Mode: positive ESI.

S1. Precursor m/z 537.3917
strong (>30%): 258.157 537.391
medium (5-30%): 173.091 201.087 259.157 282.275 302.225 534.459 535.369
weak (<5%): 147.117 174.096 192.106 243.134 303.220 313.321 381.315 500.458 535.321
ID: Tentative composition C33H54NaO4+. This ion alone may not settle the call. RT 713 s.

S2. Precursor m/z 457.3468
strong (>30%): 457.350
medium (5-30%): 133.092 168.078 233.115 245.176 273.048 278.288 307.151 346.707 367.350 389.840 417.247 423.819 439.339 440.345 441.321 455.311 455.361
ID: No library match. Formula: undetermined. RT 559 s.

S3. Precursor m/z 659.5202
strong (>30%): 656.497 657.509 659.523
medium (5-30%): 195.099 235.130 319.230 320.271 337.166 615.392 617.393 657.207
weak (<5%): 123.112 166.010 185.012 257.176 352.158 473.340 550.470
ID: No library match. Formula: undetermined. RT 735 s.

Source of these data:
Species: Mus musculus
Acquired on: maXis
Preparation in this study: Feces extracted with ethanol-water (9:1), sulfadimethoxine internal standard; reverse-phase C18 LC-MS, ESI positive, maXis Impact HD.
Genotype: Iga knockout
Strain: FVB
Method: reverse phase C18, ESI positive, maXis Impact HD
Time: 5 months
Extract: ethanol-water (9:1)
Health: FVB, NASH driven HCC, no IgA
Material: feces
Treatment: high-fat diet
Antibiotics: none
Data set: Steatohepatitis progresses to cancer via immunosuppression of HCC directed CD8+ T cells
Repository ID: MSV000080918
